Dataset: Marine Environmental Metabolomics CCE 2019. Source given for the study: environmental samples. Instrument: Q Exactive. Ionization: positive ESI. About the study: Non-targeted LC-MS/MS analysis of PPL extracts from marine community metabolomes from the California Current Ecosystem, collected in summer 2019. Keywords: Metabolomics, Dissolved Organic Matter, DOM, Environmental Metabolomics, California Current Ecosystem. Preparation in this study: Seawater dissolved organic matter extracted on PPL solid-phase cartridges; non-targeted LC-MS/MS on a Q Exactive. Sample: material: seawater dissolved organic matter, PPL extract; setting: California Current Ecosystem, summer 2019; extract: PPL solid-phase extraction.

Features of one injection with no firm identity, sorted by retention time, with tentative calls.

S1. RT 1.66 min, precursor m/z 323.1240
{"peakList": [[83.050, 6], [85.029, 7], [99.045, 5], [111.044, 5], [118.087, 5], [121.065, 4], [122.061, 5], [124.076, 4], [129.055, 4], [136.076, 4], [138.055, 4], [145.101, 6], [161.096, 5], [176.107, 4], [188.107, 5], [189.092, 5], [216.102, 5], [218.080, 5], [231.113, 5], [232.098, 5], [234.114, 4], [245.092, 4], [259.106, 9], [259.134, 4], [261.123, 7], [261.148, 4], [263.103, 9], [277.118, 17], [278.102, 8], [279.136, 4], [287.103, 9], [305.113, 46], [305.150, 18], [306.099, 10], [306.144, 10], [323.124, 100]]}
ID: Ion formula probably C15H19N2O6+. (p = 0.76).
Assigned peaks: 83.050 = C5H7O+; 85.029 = C4H5O2+; 99.045 = C5H7O2+; 111.044 = C6H7O2+; 118.087 = C5H12NO2+; 121.065 = C8H9O+; 122.061 = C7H8NO+; 124.076 = C7H10NO+; 129.055 = C6H9O3+; 136.076 = C8H10NO+; 138.055 = C7H8NO2+; 161.096 = C11H13O+; 176.107 = C11H14NO+; 188.107 = C12H14NO+; 189.092 = C12H13O2+; 216.102 = C13H14NO2+; 231.113 = C13H15N2O2+ loss of C2H4O4; 232.098 = C13H14NO3+ loss of C2H5NO3; 234.114 = C13H16NO3+ loss of C2H3NO3; 259.106 = C11H17NO6+•; 263.103 = C13H15N2O4+ loss of C2H4O2; 279.136 = C14H19N2O4+ loss of CO2; 287.103 = C15H15N2O4+ loss of 2 H2O; 305.113 = C15H17N2O5+ loss of H2O; 306.099 = C15H16NO6+ loss of NH3; 323.124 = precursor

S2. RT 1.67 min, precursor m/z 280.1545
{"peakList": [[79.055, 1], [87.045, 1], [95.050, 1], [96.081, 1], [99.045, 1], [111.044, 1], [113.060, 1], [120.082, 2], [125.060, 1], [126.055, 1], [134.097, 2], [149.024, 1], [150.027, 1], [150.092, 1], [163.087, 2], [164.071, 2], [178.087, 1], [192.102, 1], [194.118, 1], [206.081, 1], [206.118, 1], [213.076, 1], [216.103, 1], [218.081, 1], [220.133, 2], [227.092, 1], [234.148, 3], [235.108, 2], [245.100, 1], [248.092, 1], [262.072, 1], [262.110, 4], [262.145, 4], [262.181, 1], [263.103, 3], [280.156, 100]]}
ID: The ion is C15H22NO4+.

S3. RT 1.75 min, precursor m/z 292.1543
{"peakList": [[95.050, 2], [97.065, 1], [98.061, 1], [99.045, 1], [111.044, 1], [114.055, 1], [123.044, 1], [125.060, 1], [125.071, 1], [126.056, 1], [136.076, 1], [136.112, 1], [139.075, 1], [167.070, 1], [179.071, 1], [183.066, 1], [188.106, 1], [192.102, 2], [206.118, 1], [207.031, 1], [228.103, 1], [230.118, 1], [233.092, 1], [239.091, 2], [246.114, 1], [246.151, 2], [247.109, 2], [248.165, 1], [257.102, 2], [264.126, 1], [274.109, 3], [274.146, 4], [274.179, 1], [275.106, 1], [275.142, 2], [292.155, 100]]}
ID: The ion is C16H22NO4+. (p = 0.97).
Assigned peaks: 95.050 = C6H7O+; 97.065 = C6H9O+; 98.061 = C5H8NO+; 99.045 = C5H7O2+; 111.044 = C6H7O2+; 114.055 = C5H8NO2+; 123.044 = C7H7O2+; 125.060 = C7H9O2+; 126.056 = C6H8NO2+; 136.076 = C8H10NO+; 136.112 = C9H14N+; 139.075 = C8H11O2+; 167.070 = C9H11O3+; 179.071 = C10H11O3+; 183.066 = C9H11O4+; 192.102 = C11H14NO2+; 206.118 = C12H16NO2+ loss of C4H6O2; 228.103 = C14H14NO2+ loss of C2H8O2; 230.118 = C14H16NO2+ loss of C2H6O2; 246.114 = C14H16NO3+ loss of C2H6O; 246.151 = C15H20NO2+ loss of CH2O2; 248.165 = C15H22NO2+ loss of CO2; 292.155 = precursor

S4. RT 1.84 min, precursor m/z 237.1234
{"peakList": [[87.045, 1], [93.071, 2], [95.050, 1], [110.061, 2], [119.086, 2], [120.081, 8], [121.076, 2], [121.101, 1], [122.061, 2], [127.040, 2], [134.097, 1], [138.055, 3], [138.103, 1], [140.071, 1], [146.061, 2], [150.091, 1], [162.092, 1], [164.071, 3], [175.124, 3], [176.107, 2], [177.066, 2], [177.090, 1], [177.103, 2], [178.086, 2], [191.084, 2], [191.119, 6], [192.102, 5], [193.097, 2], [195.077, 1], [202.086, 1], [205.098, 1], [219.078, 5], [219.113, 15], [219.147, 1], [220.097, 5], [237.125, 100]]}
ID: The ion is C12H17N2O3+. (p = 0.99).
Assigned peaks: 87.045 = C4H7O2+; 93.071 = C7H9+; 95.050 = C6H7O+; 110.061 = C6H8NO+; 119.086 = C9H11+; 120.081 = C8H10N+; 121.076 = C7H9N2+; 121.101 = C9H13+; 122.061 = C7H8NO+; 127.040 = C6H7O3+; 134.097 = C9H12N+; 138.055 = C7H8NO2+ loss of C5H9NO; 140.071 = C7H10NO2+ loss of C5H7NO; 146.061 = C9H8NO+ loss of C3H9NO2; 150.091 = C9H12NO+ loss of C3H5NO2; 162.092 = C10H12NO+ loss of C2H5NO2; 164.071 = C9H10NO2+ loss of C3H7NO; 175.124 = C11H15N2+ loss of CH2O3; 176.107 = C11H14NO+ loss of CH3NO2; 177.066 = C9H9N2O2+ loss of C3H8O; 177.103 = C10H13N2O+ loss of C2H4O2; 191.119 = C11H15N2O+ loss of CH2O2; 192.102 = C11H14NO2+ loss of CH3NO; 193.097 = C10H13N2O2+ loss of C2H4O; 195.077 = C9H11N2O3+ loss of C3H6; 202.086 = C12H12NO2+ loss of H2O + NH3; 205.098 = C11H13N2O2+ loss of CH4O; 237.125 = precursor

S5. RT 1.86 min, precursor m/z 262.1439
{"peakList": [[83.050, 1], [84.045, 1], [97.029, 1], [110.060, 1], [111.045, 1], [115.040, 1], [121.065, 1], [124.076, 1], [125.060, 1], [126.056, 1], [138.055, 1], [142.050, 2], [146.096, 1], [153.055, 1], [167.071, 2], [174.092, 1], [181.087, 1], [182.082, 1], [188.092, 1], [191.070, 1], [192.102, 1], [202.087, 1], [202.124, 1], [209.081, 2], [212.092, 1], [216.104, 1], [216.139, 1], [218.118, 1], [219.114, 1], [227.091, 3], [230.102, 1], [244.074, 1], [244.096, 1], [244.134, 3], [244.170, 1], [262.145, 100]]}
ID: Ion formula probably C15H20NO3+. (p = 0.76).
Assigned peaks: 83.050 = C5H7O+; 84.045 = C4H6NO+; 97.029 = C5H5O2+; 110.060 = C6H8NO+; 111.045 = C6H7O2+; 115.040 = C5H7O3+; 121.065 = C8H9O+; 124.076 = C7H10NO+; 125.060 = C7H9O2+; 126.056 = C6H8NO2+; 138.055 = C7H8NO2+; 142.050 = C6H8NO3+; 146.096 = C10H12N+; 153.055 = C8H9O3+; 167.071 = C9H11O3+ loss of C6H9N; 174.092 = C11H12NO+ loss of C4H8O2; 181.087 = C10H13O3+ loss of C5H7N; 182.082 = C9H12NO3+ loss of C6H8; 192.102 = C11H14NO2+ loss of C4H6O; 202.087 = C12H12NO2+ loss of C3H8O; 202.124 = C13H16NO+ loss of C2H4O2; 216.104 = C13H14NO2+ loss of C2H6O; 216.139 = C14H18NO+ loss of CH2O2; 218.118 = C13H16NO2+ loss of C2H4O; 244.134 = C15H18NO2+ loss of H2O; 262.145 = precursor

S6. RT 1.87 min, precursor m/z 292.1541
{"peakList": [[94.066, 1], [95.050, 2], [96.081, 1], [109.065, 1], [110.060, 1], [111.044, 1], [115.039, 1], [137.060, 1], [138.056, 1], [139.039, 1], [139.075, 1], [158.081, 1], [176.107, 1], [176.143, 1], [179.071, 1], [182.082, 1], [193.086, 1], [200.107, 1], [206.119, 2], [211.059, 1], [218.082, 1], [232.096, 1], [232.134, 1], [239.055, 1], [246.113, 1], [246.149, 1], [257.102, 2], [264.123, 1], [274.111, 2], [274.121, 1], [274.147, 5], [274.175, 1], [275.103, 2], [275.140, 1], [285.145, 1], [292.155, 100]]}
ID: Ion formula probably C16H22NO4+. (p = 0.79).
Possible structures for C16H21NO4 [M+H]+ (probability): 4-cyano-4-(3,4-dimethoxyphenyl)-5-methylhexanoic acid, COc1ccc(C(C#N)(CCC(=O)O)C(C)C)cc1OC (0.29); COc1ccc(C(=O)CCC2CCCC2=NO)cc1OC (0.03); other (0.68)
Assigned peaks: 94.066 = C6H8N+; 95.050 = C6H7O+; 96.081 = C6H10N+; 109.065 = C7H9O+; 110.060 = C6H8NO+; 111.044 = C6H7O2+; 115.039 = C5H7O3+; 137.060 = C8H9O2+; 138.056 = C7H8NO2+; 139.039 = C7H7O3+; 139.075 = C8H11O2+; 158.081 = C7H12NO3+; 176.107 = C11H14NO+; 176.143 = C12H18N+; 179.071 = C10H11O3+; 182.082 = C9H12NO3+; 200.107 = C13H14NO+ loss of C3H8O3; 206.119 = C12H16NO2+ loss of C4H6O2; 218.082 = C12H12NO3+ loss of C4H10O; 232.134 = C14H18NO2+ loss of C2H4O2; 246.113 = C14H16NO3+ loss of C2H6O; 246.149 = C15H20NO2+ loss of CH2O2; 274.121 = C16H18O4+•; 292.155 = precursor

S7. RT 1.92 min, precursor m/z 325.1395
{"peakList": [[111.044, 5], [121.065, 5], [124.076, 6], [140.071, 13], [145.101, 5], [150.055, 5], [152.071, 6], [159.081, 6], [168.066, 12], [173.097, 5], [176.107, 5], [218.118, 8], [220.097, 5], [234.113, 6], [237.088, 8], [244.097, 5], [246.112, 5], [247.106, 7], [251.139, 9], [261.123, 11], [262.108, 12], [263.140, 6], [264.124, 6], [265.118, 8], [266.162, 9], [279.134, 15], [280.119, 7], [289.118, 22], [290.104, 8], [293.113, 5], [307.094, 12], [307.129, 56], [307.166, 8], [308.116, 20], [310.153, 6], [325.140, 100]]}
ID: Ion C15H21N2O6+, likely [M+H]+ of C15H20N2O6; structure open. (p = 0.86).
Assigned peaks: 111.044 = C6H7O2+; 121.065 = C8H9O+; 124.076 = C7H10NO+; 140.071 = C7H10NO2+; 150.055 = C8H8NO2+; 152.071 = C8H10NO2+; 159.081 = C11H11O+; 168.066 = C8H10NO3+; 173.097 = C12H13O+; 176.107 = C11H14NO+; 218.118 = C13H16NO2+; 220.097 = C12H14NO3+; 234.113 = C13H16NO3+ loss of C2H5NO3; 237.088 = C11H13N2O4+ loss of C4H8O2; 244.097 = C14H14NO3+ loss of CH7NO3; 251.139 = C13H19N2O3+ loss of C2H2O3; 262.108 = C14H16NO4+ loss of CH5NO2; 263.140 = C14H19N2O3+ loss of CH2O3; 264.124 = C14H18NO4+ loss of CH3NO2; 279.134 = C14H19N2O4+ loss of CH2O2; 280.119 = C14H18NO5+ loss of CH3NO; 289.118 = C15H17N2O4+ loss of 2 H2O; 290.104 = C15H16NO5+ loss of H2O + NH3; 307.129 = C15H19N2O5+ loss of H2O; 325.140 = precursor

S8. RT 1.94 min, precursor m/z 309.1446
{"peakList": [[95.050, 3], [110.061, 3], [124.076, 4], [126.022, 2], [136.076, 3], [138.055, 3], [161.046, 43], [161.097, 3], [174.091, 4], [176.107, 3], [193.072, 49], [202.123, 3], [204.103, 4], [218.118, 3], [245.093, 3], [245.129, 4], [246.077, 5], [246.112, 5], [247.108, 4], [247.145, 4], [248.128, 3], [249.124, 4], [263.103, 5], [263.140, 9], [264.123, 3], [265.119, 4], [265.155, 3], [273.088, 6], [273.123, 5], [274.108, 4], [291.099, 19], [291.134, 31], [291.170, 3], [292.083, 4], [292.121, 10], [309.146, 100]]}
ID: Ion formula probably C15H21N2O5+.
